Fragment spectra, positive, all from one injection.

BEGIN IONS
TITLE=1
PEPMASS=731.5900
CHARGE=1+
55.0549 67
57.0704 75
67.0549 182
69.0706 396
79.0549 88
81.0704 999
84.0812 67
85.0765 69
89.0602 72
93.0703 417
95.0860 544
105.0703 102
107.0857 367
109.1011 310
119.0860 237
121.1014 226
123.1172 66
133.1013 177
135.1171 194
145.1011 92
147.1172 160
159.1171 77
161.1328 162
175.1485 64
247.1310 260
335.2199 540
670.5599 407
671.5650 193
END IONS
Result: By mass alone: 161.1328 C12H17+, 159.1171 C12H15+, 147.1172 C11H15+, 145.1011 C11H13+, 135.1171 C10H15+, 133.1013 C10H13+, 123.1172 C9H15+, 121.1014 C9H13+, 119.0860 C9H11+, 109.1011 C8H13+, 107.0857 C8H11+, 105.0703 C8H9+, 95.0860 C7H11+, 93.0703 C7H9+, 89.0602 C4H9O2+, 85.0765 C4H9N2+, 84.0812 C5H10N+, 81.0704 C6H9+, 57.0704 C4H9+. RT = 613 s

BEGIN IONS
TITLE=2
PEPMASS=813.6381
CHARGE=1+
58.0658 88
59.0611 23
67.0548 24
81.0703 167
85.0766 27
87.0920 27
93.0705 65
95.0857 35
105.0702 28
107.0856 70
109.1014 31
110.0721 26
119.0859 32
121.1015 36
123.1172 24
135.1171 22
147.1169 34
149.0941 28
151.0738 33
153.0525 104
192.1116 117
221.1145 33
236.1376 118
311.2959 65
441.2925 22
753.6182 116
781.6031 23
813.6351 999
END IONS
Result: By mass alone: 147.1169 C11H15+, 135.1171 C10H15+, 123.1172 C9H15+, 121.1015 C9H13+, 119.0859 C9H11+, 109.1014 C8H13+, 107.0856 C8H11+, 105.0702 C8H9+, 95.0857 C7H11+, 93.0705 C7H9+, 87.0920 C4H11N2+, 85.0766 C4H9N2+, 81.0703 C6H9+, 67.0548 C5H7+. RT = 614 s

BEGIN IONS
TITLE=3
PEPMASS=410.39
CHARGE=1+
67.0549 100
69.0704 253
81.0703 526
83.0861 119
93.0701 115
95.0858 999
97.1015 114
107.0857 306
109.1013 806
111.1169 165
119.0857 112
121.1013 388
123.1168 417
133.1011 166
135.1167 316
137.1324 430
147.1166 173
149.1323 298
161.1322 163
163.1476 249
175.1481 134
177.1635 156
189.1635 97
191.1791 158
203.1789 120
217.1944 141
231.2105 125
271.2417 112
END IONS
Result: By mass alone: 149.1323 C11H17+, 147.1166 C11H15+, 137.1324 C10H17+, 135.1167 C10H15+, 133.1011 C10H13+, 123.1168 C9H15+, 121.1013 C9H13+, 119.0857 C9H11+, 111.1169 C8H15+, 109.1013 C8H13+, 107.0857 C8H11+, 97.1015 C7H13+, 95.0858 C7H11+, 93.0701 C7H9+, 83.0861 C6H11+, 81.0703 C6H9+, 69.0704 C5H9+. RT = 614 s

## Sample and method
Source: Euphorbiaceae
Mass spectrometer: Q-Exactive Plus
Preparation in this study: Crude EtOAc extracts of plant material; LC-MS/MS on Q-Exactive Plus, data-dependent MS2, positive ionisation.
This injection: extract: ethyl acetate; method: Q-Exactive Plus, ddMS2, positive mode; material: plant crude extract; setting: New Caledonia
Data set: New Caledonian Euphorbiaceae part2
